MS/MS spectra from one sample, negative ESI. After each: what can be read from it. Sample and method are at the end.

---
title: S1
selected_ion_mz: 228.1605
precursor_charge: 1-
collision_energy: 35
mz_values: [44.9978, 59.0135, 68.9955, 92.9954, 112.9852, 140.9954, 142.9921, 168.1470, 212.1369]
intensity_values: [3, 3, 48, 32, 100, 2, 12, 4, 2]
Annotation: Composition C12H22NO3-; not identified further. A better scan would help confirm this. Some main peaks are unassigned, so the spectrum may be mixed. RT = 11.8 min

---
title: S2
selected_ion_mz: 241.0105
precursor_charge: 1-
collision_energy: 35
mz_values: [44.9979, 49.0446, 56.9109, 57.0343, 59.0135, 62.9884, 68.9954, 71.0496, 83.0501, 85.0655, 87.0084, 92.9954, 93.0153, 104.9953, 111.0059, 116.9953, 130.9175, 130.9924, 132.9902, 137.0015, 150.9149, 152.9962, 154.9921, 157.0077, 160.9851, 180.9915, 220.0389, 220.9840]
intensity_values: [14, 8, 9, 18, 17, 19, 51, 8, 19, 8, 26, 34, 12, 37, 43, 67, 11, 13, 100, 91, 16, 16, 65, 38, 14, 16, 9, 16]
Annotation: Composition C6H4F7O2-; not identified further. (p = 1.00). RT = 11.9 min.
Peaks: m/z 44.9979 CHO2- | m/z 59.0135 C2H3O2- | m/z 62.9884 CFO2- | m/z 68.9954 CF3- | m/z 92.9954 C3F3- | m/z 104.9953 C4F3- | m/z 111.0059 C3H2F3O- | m/z 116.9953 C5F3- | m/z 137.0015 C5HF4- | m/z 152.9962 C5HF4O- (CH3F3O lost) | m/z 154.9921 C5F5- (CH4F2O2 lost) | m/z 157.0077 C5H2F5- (CH2F2O2 lost)

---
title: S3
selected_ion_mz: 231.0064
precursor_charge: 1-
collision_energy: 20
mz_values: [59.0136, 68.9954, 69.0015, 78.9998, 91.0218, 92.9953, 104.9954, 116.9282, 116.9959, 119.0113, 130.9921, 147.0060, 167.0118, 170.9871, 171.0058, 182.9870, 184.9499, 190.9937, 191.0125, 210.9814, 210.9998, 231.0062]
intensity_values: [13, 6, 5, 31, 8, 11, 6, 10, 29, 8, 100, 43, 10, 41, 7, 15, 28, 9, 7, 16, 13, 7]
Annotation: No confident formula. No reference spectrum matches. The spectrum may be mixed. RT = 11.9 min

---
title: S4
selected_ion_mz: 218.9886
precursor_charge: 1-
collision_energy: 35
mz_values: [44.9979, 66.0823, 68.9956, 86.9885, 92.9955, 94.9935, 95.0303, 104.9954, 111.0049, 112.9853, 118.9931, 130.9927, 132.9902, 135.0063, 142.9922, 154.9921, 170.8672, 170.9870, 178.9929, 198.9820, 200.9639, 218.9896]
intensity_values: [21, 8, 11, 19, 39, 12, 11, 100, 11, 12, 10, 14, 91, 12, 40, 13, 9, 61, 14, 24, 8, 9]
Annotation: C6HF6O2-; most likely C6H2F6O2 as [M-H]-. No structure assigned. (p = 0.86). RT = 11.9 min.
Peaks: m/z 44.9979 CHO2- | m/z 68.9956 CF3- | m/z 86.9885 C3FO2- | m/z 92.9955 C3F3- | m/z 104.9954 C4F3- | m/z 112.9853 C2F3O2- | m/z 130.9927 C3F5- (C3HFO2 lost) | m/z 132.9902 C5F3O- (CHF3O lost) | m/z 142.9922 C4F5- (C2HFO2 lost) | m/z 154.9921 C5F5- (CHFO2 lost) | m/z 170.9870 C5F5O- (CHFO lost) | m/z 198.9820 C6F5O2- (HF lost) | m/z 218.9896 precursor

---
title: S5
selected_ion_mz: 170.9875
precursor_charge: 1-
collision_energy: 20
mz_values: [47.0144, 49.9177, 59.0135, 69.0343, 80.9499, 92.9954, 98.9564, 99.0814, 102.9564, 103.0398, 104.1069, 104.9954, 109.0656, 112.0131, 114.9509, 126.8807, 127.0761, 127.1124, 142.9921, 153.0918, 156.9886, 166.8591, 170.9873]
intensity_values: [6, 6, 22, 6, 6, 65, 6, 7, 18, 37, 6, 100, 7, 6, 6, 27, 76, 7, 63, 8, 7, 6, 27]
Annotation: Ion formula probably C5F5O-. A better scan would help confirm this. (p = 0.81) The spectrum may be mixed. RT = 12.0 min.
Peaks: m/z 92.9954 C3F3- (C2F2O lost) | m/z 104.9954 C4F3- (CF2O lost) | m/z 142.9921 C4F5- (CO lost) | m/z 170.9873 precursor
Chance of each structure for C5HF5O [M-H]-: 3,4,4,5,5-pentafluorocyclopent-2-en-1-one, O=C1C=C(F)C(F)(F)C1(F)F: 0.05 | 2,3,4,5,6-pentafluoro-2H-pyran, FC1=C(F)C(F)=C(F)C(F)O1: 0.03 | O=C1C(F)=CC(F)(F)C1(F)F (in silico): 0.03 | something else: 0.89

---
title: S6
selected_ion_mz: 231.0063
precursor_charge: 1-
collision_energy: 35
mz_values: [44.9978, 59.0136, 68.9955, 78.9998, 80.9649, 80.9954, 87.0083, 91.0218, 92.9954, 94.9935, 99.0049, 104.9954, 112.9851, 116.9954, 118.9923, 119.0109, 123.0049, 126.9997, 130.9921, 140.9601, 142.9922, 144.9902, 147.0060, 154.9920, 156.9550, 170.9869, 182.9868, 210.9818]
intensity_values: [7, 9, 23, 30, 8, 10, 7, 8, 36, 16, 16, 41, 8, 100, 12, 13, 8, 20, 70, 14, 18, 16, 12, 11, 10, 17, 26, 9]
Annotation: No confident formula. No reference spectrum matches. The spectrum may be mixed. RT = 12.1 min

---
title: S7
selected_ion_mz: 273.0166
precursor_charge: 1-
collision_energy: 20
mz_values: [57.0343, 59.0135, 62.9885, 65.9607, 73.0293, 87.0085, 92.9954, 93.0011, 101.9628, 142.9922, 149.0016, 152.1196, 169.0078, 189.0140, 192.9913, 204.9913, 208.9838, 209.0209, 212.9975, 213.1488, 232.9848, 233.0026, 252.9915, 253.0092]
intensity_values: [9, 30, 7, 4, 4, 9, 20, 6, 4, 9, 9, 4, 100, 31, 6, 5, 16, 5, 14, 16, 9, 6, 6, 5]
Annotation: No confident formula. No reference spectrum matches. RT = 12.1 min

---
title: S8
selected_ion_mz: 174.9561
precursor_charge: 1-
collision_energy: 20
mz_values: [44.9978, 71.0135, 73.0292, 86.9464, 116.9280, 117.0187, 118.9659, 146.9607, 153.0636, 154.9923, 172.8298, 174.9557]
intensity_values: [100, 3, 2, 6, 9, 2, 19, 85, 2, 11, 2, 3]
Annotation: Likely inorganic or metal-containing ion. (p = 0.80). RT = 12.1 min

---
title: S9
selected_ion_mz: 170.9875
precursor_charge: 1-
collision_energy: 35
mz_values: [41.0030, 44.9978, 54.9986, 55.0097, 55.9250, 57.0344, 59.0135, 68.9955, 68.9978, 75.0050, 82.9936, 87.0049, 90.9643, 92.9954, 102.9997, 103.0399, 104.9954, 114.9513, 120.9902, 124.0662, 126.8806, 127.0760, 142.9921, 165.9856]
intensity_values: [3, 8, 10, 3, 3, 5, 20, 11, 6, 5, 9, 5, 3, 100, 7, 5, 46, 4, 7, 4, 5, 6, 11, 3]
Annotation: Ion formula probably C5F5O-. (p = 0.68). RT = 12.1 min.
Peaks: m/z 54.9986 C3F- | m/z 68.9955 CF3- | m/z 82.9936 C4FO- (CF4 lost) | m/z 92.9954 C3F3- (C2F2O lost) | m/z 104.9954 C4F3- (CF2O lost) | m/z 120.9902 C4F3O- (CF2 lost) | m/z 142.9921 C4F5- (CO lost)

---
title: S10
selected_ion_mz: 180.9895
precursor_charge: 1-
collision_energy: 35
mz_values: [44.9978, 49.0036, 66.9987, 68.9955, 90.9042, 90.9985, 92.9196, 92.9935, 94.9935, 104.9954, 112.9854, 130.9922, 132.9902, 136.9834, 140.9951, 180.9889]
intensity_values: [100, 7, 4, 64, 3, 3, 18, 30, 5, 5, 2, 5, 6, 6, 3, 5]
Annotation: Ion formula probably C4F7-. Another ion of the same compound would help confirm this. Some main peaks are unassigned, so the spectrum may be mixed. RT = 12.1 min

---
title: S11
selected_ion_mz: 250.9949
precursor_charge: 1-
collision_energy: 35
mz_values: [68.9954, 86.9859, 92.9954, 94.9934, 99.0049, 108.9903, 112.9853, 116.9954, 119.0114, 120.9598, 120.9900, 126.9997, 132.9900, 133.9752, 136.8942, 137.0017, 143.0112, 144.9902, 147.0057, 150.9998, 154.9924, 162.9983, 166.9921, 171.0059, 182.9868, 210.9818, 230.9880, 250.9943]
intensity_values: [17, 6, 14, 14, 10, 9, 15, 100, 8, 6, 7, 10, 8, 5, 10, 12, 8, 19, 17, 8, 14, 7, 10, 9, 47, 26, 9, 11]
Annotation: Ion formula probably C7H2F7O2-. (p = 0.70). RT = 12.2 min.
Peaks: m/z 68.9954 CF3- | m/z 92.9954 C3F3- | m/z 99.0049 C5HF2- | m/z 108.9903 C3F3O- | m/z 112.9853 C2F3O2- | m/z 116.9954 C5F3- | m/z 119.0114 C5H2F3- | m/z 120.9900 C4F3O- | m/z 132.9900 C5F3O- | m/z 162.9983 C4HF6- (C3HFO2 lost) | m/z 166.9921 C6F5- (CH2F2O2 lost) | m/z 182.9868 C6F5O- (CH2F2O lost) | m/z 230.9880 C7HF6O2- (HF lost) | m/z 250.9943 precursor

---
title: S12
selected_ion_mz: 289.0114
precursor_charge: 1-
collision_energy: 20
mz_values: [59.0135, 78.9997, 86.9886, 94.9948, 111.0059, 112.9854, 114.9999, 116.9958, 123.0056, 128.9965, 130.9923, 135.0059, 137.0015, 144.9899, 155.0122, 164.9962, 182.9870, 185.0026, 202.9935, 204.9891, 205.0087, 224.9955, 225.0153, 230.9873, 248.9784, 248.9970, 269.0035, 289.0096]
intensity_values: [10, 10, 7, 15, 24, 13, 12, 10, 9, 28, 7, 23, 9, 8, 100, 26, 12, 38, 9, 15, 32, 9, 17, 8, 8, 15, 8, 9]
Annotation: Tentative formulas, best first: C9H5F3N4O2P- (score 0.11, explains 92%). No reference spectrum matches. RT = 12.2 min

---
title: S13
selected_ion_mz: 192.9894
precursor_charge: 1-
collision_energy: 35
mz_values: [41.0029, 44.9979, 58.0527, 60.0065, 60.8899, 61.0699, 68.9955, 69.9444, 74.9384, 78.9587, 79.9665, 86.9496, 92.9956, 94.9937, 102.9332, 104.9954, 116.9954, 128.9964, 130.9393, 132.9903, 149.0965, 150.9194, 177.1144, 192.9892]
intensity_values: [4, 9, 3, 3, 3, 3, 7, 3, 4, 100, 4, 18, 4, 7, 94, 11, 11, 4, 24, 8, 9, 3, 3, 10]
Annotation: Ion formula probably C5F7-. Another ion of the same compound would help confirm this. Some main peaks are unassigned, so the spectrum may be mixed. RT = 12.3 min

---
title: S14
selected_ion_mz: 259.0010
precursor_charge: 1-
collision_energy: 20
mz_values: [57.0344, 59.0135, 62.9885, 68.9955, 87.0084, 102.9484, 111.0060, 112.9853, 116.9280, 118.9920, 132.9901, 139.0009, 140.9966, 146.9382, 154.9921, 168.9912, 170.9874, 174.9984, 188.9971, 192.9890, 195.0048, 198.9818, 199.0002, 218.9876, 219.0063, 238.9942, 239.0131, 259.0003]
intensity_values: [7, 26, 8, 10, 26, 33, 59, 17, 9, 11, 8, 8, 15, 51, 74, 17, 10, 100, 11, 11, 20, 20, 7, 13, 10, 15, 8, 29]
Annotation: Neutral losses: HF to 238.9942. No confident formula. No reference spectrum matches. RT = 12.3 min

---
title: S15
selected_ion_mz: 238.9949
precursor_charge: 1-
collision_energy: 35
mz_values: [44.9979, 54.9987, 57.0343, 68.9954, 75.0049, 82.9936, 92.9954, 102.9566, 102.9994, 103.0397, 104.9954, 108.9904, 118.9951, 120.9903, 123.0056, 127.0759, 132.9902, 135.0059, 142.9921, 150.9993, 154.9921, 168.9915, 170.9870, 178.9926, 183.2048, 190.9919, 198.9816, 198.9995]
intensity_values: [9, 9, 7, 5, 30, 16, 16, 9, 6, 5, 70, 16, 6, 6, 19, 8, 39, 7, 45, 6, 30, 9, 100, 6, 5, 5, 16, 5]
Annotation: Ion formula probably C6H2F7O2-. (p = 0.88). RT = 12.4 min.
Peaks: m/z 44.9979 CHO2- | m/z 54.9987 C3F- | m/z 68.9954 CF3- | m/z 75.0049 C3HF2- | m/z 82.9936 C4FO- | m/z 92.9954 C3F3- | m/z 102.9994 C4HF2O- | m/z 104.9954 C4F3- | m/z 108.9904 C3F3O- | m/z 118.9951 C4HF2O2- | m/z 120.9903 C4F3O- | m/z 123.0056 C4H2F3O- | m/z 142.9921 C4F5- (C2H2F2O2 lost) | m/z 154.9921 C5F5- (CH2F2O2 lost) | m/z 168.9915 C5HF4O2- (CHF3 lost) | m/z 170.9870 C5F5O- (CH2F2O lost) | m/z 178.9926 C4HF6O- (C2HFO lost)

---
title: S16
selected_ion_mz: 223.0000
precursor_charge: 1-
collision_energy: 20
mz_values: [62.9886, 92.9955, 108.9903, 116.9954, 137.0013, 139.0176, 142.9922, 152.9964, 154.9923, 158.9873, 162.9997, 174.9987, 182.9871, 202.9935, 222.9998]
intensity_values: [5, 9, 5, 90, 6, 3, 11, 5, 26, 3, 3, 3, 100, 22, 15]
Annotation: C6H2F7O-; most likely C6H3F7O as [M-H]-. No structure assigned. (p = 0.90). RT = 12.4 min.
Peaks: m/z 92.9955 C3F3- | m/z 108.9903 C3F3O- | m/z 116.9954 C5F3- | m/z 137.0013 C5HF4- (CHF3O lost) | m/z 142.9922 C4F5- (C2H2F2O lost) | m/z 152.9964 C5HF4O- (CHF3 lost) | m/z 202.9935 C6HF6O- (HF lost) | m/z 222.9998 precursor

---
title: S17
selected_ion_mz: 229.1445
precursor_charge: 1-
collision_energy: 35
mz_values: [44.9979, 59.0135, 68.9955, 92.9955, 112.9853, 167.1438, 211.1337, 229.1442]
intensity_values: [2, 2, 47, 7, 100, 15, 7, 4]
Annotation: Composition C12H21O4-; not identified further. Some main peaks are unassigned, so the spectrum may be mixed. RT = 12.4 min

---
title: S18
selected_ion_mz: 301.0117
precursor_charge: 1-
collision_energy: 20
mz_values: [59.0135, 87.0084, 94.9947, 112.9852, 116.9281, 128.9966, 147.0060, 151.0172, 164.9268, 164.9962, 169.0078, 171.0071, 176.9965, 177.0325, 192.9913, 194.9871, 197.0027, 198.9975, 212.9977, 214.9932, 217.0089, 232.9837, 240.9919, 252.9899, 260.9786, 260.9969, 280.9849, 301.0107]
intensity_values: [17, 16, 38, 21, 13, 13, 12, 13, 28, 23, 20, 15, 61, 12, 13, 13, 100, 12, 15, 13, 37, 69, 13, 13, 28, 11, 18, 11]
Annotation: Ion formula probably C11H4F7O2-. (p = 0.69) The spectrum may be mixed. RT = 12.4 min.
Peaks: m/z 59.0135 C2H3O2- | m/z 94.9947 C2HF2O2- | m/z 112.9852 C2F3O2- | m/z 147.0060 C6H2F3O- | m/z 169.0078 C6H2F5- | m/z 171.0071 C5H3F4O2- | m/z 192.9913 C7HF4O2- | m/z 198.9975 C7HF6- | m/z 212.9977 C7H2F5O2- (C4H2F2 lost) | m/z 217.0089 C7H3F6O- (C4HFO lost) | m/z 232.9837 C7F7O- (C4H4O lost) | m/z 260.9786 C8F7O2- (C3H4 lost) | m/z 301.0107 precursor

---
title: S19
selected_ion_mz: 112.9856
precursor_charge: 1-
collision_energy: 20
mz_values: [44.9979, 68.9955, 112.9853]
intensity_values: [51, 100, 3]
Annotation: Composition C2F3O2-; not identified further. Class: Carboxylic acids and derivatives. Possibly formed in the source. (p = 0.98). RT = 12.4 min.
Peaks: m/z 68.9955 CF3- (CO2 lost) | m/z 112.9853 precursor

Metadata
Species: Homo sapiens
MS platform: Thermo Orbitrap Fusion Lumos Tribrid
Preparation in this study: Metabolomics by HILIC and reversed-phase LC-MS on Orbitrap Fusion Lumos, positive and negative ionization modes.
Sample: method: reversed-phase negative mode; health: leukemia, short-term responder to CD19 CAR T therapy; treatment: rapamycin (mTOR inhibitor); material: CAR-T cells
Project: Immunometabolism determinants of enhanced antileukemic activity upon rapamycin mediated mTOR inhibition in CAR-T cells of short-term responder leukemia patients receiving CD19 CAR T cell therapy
